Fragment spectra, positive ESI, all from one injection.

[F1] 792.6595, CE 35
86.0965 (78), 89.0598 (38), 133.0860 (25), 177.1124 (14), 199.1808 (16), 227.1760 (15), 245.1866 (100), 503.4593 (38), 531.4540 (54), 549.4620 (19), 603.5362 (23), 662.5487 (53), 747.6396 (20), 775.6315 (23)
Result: C45H86N5O6+; most likely C45H82N4O6 as [M+NH4]+. No structure assigned. (p = 0.72) The spectrum may be mixed. It comes off at 6.6 min.
Fragment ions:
- 86.0965 = C5H12N+
- 199.1808 = C11H23N2O+
- 227.1760 = C12H23N2O2+
- 245.1866 = C12H25N2O3+
- 503.4593 = C32H59N2O2+
- 531.4540 = C33H59N2O3+
- 603.5362 = C39H71O4+
- 775.6315 = C45H83N4O6+ (NH3 lost)

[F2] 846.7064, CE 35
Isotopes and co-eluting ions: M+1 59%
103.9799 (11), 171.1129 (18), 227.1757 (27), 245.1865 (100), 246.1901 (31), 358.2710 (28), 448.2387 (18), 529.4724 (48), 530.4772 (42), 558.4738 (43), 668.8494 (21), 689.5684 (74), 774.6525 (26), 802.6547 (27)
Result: Best ion formula, uncertain: C47H97N3O7P+. This ion alone may not settle the call. (p = 0.68). It comes off at 6.6 min.
Fragment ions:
- 171.1129 = C8H15N2O2+
- 227.1757 = C12H23N2O2+
- 245.1865 = C12H25N2O3+
- 358.2710 = C18H36N3O4+

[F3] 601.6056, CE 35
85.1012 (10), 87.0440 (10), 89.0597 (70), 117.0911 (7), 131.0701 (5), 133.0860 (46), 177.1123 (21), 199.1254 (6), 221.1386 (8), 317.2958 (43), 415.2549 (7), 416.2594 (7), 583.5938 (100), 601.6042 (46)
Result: Neutral losses: H2O to 583.5938. Fragments with one fitting formula: 131.0701 C6H11O3+, 117.0911 C6H13O2+, 89.0597 C4H9O2+, 87.0440 C4H7O2+, 85.1012 C6H13+. Commonly read as 89.0597 (polyethylene glycol unit), though other structures fit. The spectrum may be mixed. It comes off at 6.7 min.

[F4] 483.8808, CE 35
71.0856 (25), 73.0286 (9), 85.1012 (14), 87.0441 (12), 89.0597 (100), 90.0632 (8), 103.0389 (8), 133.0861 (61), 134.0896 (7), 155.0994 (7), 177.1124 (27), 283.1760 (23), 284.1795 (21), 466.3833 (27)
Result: Fragments with one fitting formula: 103.0389 C4H7O3+, 89.0597 C4H9O2+, 87.0441 C4H7O2+, 85.1012 C6H13+, 73.0286 C3H5O2+, 71.0856 C5H11+. Commonly read as 89.0597 (polyethylene glycol unit), though other structures fit. The spectrum may be mixed. It comes off at 6.7 min.

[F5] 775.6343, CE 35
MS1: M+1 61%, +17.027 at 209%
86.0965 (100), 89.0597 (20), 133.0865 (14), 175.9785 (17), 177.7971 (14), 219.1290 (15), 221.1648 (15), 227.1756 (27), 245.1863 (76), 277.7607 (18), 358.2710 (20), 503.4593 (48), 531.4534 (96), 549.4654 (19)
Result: C45H83N4O6+; most likely C45H82N4O6 as [M+H]+. No structure assigned. (p = 0.71). It comes off at 6.7 min.
Fragment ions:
- 86.0965 = C5H12N+
- 221.1648 = C13H21N2O+
- 227.1756 = C12H23N2O2+
- 245.1863 = C12H25N2O3+
- 358.2710 = C18H36N3O4+
- 503.4593 = C32H59N2O2+
- 531.4534 = C33H59N2O3+

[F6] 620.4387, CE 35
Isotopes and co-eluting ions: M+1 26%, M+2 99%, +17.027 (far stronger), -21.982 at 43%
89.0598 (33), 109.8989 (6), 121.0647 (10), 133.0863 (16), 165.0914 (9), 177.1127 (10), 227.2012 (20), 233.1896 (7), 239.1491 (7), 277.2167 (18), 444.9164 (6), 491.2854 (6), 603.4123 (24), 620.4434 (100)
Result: Neutral losses: NH3 to 603.4123. Fragments with one fitting formula: 165.0914 C10H13O2+, 121.0647 C8H9O+, 89.0598 C4H9O2+. Commonly read as 89.0598 (polyethylene glycol unit), though other structures fit. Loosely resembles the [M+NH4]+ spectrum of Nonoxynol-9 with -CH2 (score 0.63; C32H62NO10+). It comes off at 6.7 min.

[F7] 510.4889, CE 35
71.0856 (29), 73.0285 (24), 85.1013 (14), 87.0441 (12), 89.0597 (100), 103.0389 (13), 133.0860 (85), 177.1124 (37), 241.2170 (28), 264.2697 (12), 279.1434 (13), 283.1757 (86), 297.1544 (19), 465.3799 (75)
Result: Best ion formula, uncertain: C32H64NO3+. (p = 0.61). It comes off at 6.7 min.
Fragment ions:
- 71.0856 = C5H11+
- 73.0285 = C3H5O2+
- 85.1013 = C6H13+
- 87.0441 = C4H7O2+
- 103.0389 = C4H7O3+
- 241.2170 = C15H29O2+
- 264.2697 = C18H34N+
Chance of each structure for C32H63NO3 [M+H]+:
- N-myristoyl-3-ketodihydrosphingosine, CCCCCCCCCCCCCCCC(=O)C(CO)NC(=O)CCCCCCCCCCCCC, p=0.18
- none of these, p=0.82

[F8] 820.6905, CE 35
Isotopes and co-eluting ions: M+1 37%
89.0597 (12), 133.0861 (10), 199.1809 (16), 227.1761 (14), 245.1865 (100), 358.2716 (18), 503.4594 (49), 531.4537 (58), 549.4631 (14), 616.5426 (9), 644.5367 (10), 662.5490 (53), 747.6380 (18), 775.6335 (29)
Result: Neutral losses: C2H7N to 775.6335. Fragments with one fitting formula: 89.0597 C4H9O2+. It comes off at 6.7 min.

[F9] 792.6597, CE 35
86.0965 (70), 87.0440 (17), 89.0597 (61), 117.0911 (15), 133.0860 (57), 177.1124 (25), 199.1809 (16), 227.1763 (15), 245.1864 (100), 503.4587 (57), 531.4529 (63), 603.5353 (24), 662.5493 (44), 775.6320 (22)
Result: Best ion formula, uncertain: C45H86N5O6+. This scan alone may not settle the call. (p = 0.76) The spectrum may be mixed. It comes off at 6.7 min.
Fragment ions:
- 86.0965 = C5H12N+
- 87.0440 = C4H7O2+
- 117.0911 = C6H13O2+
- 199.1809 = C11H23N2O+
- 227.1763 = C12H23N2O2+
- 245.1864 = C12H25N2O3+
- 503.4587 = C32H59N2O2+
- 531.4529 = C33H59N2O3+
- 603.5353 = C39H71O4+
- 775.6320 = C45H83N4O6+ (NH3 lost)

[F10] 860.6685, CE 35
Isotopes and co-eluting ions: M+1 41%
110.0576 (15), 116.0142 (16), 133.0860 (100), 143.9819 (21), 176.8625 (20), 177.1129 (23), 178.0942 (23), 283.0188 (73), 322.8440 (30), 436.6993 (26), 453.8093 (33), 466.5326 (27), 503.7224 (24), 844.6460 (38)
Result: Best ion formula, uncertain: C44H94NO14+. This scan alone may not settle the call. It comes off at 6.7 min.

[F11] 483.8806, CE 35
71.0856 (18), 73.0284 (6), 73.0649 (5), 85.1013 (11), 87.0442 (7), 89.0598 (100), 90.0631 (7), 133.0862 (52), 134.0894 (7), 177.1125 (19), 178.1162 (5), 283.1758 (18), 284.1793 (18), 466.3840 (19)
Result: Fragments with one fitting formula: 89.0598 C4H9O2+, 87.0442 C4H7O2+, 85.1013 C6H13+, 73.0284 C3H5O2+, 71.0856 C5H11+. Commonly read as 89.0598 (polyethylene glycol unit), though other structures fit. The spectrum may be mixed. It comes off at 6.7 min.

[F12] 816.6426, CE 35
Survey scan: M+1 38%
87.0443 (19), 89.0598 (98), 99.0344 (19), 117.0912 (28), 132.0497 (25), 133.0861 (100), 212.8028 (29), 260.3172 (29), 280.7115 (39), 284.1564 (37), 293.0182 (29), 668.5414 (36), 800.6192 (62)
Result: Best ion formula, uncertain: C42H90NO13+. This scan alone may not settle the call. (p = 0.71). It comes off at 6.7 min.
Fragment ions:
- 87.0443 = C4H7O2+
- 89.0598 = C4H9O2+
- 117.0912 = C6H13O2+
- 284.1564 = C22H20+•

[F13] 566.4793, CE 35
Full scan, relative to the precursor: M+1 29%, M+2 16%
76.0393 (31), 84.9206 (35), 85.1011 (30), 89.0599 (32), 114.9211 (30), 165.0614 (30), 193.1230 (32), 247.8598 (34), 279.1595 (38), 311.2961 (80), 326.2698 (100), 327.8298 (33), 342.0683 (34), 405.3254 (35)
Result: Best ion formula, uncertain: C34H64NO5+. It comes off at 6.7 min.

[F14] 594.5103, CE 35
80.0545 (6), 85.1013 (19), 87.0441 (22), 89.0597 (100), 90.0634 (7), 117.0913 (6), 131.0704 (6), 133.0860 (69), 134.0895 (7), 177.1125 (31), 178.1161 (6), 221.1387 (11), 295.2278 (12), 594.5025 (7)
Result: C36H68NO5+; most likely C36H64O5 as [M+NH4]+. No structure assigned. This scan alone may not settle the call. (p = 0.76) The spectrum may be mixed. It comes off at 6.7 min.
Fragment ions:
- 85.1013 = C6H13+
- 87.0441 = C4H7O2+
- 117.0913 = C6H13O2+
- 131.0704 = C6H11O3+
- 295.2278 = C18H31O3+

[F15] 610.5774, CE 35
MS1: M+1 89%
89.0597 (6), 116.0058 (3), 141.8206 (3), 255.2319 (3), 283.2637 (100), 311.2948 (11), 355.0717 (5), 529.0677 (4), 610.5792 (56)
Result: Best ion formula, uncertain: C38H76NO4+. (p = 0.82). It comes off at 6.7 min.
Fragment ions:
- 283.2637 = C18H35O2+
- 311.2948 = C20H39O2+
- 610.5792 = C38H76NO4+ precursor
Chance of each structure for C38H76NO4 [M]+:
- bis(2-hexadecanoyloxyethyl)-dimethylazanium, CCCCCCCCCCCCCCCC(=O)OCC[N+](C)(C)CCOC(=O)CCCCCCCCCCCCCCC, p=0.36
- none of these, p=0.64

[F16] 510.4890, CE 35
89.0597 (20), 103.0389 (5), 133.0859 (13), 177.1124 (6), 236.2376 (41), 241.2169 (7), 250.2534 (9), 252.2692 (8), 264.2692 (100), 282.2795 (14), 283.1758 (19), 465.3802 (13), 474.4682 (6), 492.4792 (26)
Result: Tentatively the lipid Cer 32:1;O2 (C32H63NO3, [M+H]+). (p = 0.54) The spectrum may be mixed. It comes off at 6.7 min.
Fragment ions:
- 103.0389 = C4H7O3+
- 236.2376 = C16H30N+
- 241.2169 = C15H29O2+
- 250.2534 = C17H32N+
- 252.2692 = C17H34N+
- 264.2692 = C18H34N+
- 282.2795 = C18H36NO+
- 474.4682 = C32H60NO+ (2 H2O lost)
- 492.4792 = C32H62NO2+ (H2O lost)

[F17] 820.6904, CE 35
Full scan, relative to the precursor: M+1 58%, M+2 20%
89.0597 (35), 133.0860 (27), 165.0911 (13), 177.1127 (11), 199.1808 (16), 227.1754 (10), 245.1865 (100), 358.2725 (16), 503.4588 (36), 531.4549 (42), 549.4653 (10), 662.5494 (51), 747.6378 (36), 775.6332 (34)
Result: Neutral losses: C2H7N to 775.6332. Fragments with one fitting formula: 89.0597 C4H9O2+. Commonly read as 89.0597 (polyethylene glycol unit), though other structures fit. It comes off at 6.7 min.

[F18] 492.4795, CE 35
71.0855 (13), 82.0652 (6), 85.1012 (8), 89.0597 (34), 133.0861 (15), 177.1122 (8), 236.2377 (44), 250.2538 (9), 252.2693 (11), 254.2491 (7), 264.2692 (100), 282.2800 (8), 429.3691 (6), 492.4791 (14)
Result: Tentatively the lipid Cer 32:1;O2 (C32H63NO3, [M+H-H2O]+). (p = 0.55) The spectrum may be mixed. It comes off at 6.7 min.
Fragment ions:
- 71.0855 = C5H11+
- 82.0652 = C5H8N+
- 85.1012 = C6H13+
- 236.2377 = C16H30N+
- 250.2538 = C17H32N+
- 252.2693 = C17H34N+
- 264.2692 = C18H34N+
- 282.2800 = C18H36NO+
- 492.4791 = C32H62NO2+ precursor

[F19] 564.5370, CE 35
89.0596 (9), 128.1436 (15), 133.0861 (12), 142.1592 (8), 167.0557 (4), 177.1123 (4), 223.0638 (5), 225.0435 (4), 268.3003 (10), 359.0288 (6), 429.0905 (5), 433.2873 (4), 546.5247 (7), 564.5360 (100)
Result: Best ion formula, uncertain: C36H70NO3+. (p = 0.58) The spectrum may be mixed. It comes off at 6.7 min.
Fragment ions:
- 128.1436 = C8H18N+
- 142.1592 = C9H20N+
- 268.3003 = C18H38N+
- 546.5247 = C36H68NO2+ (H2O lost)
- 564.5360 = C36H70NO3+ precursor
Chance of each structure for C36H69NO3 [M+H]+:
- CCCCCCCCC=CCCCCCCCCNC(=O)CCCCCCCCCCCCCCCCC(=O)O (in silico), p=0.10
- none of these, p=0.90

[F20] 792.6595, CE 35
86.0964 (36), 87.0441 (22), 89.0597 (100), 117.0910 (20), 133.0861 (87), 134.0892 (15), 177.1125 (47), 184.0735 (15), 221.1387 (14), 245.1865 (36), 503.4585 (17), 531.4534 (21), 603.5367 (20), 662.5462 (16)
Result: Best ion formula, uncertain: C45H86N5O6+. This scan alone may not settle the call. (p = 0.76) The spectrum may be mixed. It comes off at 6.7 min.
Fragment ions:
- 86.0964 = C5H12N+
- 87.0441 = C4H7O2+
- 117.0910 = C6H13O2+
- 184.0735 = C9H12O4+•
- 245.1865 = C12H25N2O3+
- 503.4585 = C32H59N2O2+
- 531.4534 = C33H59N2O3+
- 603.5367 = C39H71O4+
- 662.5462 = C39H72N3O5+

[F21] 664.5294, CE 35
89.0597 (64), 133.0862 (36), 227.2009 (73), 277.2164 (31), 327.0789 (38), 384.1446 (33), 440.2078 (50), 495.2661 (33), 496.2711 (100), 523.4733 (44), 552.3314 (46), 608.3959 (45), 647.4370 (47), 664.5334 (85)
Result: Fragments with one fitting formula: 89.0597 C4H9O2+. Commonly read as 89.0597 (polyethylene glycol unit), though other structures fit. The spectrum may be mixed. It comes off at 6.8 min.

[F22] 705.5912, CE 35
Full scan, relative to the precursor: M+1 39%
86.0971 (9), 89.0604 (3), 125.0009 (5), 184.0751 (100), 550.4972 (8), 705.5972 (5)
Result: Ion formula C39H82N2O6P+; adduct and structure open. (p = 1.00). It comes off at 6.8 min.
Fragment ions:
- 86.0971 = C5H12N+
- 125.0009 = C2H6O4P+
- 184.0751 = C12H10NO+
- 550.4972 = C31H69NO4P+
- 705.5972 = C39H82N2O6P+ precursor

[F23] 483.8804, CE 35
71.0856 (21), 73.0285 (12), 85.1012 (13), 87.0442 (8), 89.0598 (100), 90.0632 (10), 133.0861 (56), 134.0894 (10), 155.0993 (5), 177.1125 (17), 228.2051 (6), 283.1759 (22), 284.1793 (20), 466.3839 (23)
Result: Fragments with one fitting formula: 89.0598 C4H9O2+, 87.0442 C4H7O2+, 85.1012 C6H13+, 73.0285 C3H5O2+, 71.0856 C5H11+. Commonly read as 89.0598 (polyethylene glycol unit), though other structures fit. The spectrum may be mixed. It comes off at 6.8 min.

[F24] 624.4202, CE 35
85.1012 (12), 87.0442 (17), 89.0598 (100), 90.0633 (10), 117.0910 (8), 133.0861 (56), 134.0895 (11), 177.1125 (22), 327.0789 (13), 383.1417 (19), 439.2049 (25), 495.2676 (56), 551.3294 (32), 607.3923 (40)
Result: Neutral losses: NH3 to 607.3923. Fragments with one fitting formula: 117.0910 C6H13O2+, 89.0598 C4H9O2+, 87.0442 C4H7O2+, 85.1012 C6H13+. Commonly read as 89.0598 (polyethylene glycol unit), though other structures fit. Tentative formulas, best first: C31H59N3NaO8+ (85% of fragment height). The spectrum may be mixed. It comes off at 6.8 min.

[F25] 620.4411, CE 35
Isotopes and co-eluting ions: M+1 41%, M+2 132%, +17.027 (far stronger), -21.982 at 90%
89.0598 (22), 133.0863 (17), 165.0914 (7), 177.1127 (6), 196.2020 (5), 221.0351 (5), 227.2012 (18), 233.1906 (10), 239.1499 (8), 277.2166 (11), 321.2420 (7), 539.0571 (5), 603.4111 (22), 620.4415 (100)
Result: Fragments with one fitting formula: 165.0914 C10H13O2+, 89.0598 C4H9O2+. Commonly read as 89.0598 (polyethylene glycol unit), though other structures fit. It comes off at 6.8 min.

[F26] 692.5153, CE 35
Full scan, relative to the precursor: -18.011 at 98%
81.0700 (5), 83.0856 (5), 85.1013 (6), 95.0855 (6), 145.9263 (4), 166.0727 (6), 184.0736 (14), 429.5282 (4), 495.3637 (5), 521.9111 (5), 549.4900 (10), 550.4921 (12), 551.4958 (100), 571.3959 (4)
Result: Neutral losses: C2H8NO4P to 551.4958. Fragments with one fitting formula: 166.0727 C6H8N5O+, 95.0855 C7H11+, 85.1013 C6H13+, 81.0700 C6H9+. It comes off at 6.8 min.

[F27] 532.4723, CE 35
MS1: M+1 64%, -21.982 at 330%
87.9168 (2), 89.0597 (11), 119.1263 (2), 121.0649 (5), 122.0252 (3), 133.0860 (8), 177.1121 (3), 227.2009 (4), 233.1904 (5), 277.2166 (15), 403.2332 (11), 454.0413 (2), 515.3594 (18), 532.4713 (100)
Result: Ion formula C32H63NNaO3+; adduct and structure open. Likely class: Sphingolipids. This ion alone may not settle the call. (p = 0.97). It comes off at 6.8 min.
Fragment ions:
- 121.0649 = C8H9O+
- 227.2009 = C14H27O2+
- 233.1904 = C16H25O+
- 277.2166 = C18H29O2+
- 532.4713 = C32H63NNaO3+ precursor

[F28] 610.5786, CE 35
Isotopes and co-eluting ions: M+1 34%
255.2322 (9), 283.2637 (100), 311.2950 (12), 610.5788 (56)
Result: Best ion formula, uncertain: C38H76NO4+. (p = 0.82). It comes off at 6.8 min.
Fragment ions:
- 255.2322 = C16H31O2+
- 283.2637 = C18H35O2+
- 311.2950 = C20H39O2+
- 610.5788 = C38H76NO4+ precursor
Chance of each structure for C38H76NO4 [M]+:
- bis(2-hexadecanoyloxyethyl)-dimethylazanium, CCCCCCCCCCCCCCCC(=O)OCC[N+](C)(C)CCOC(=O)CCCCCCCCCCCCCCC, p=0.36
- none of these, p=0.64

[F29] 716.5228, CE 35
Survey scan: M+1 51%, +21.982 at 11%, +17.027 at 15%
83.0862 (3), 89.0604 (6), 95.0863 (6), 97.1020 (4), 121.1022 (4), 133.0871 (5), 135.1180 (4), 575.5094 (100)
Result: Best ion formula, uncertain: C39H75NO8P+. It comes off at 6.8 min.

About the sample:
Source: Homo sapiens
MS platform: Obitrap ID-X Tribrid
Decomposition stage: Skeletonised
Method: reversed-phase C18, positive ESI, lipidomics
Material: tibial bone
Time: 219 days post-mortem
Clinical group: deceased body donor
Project: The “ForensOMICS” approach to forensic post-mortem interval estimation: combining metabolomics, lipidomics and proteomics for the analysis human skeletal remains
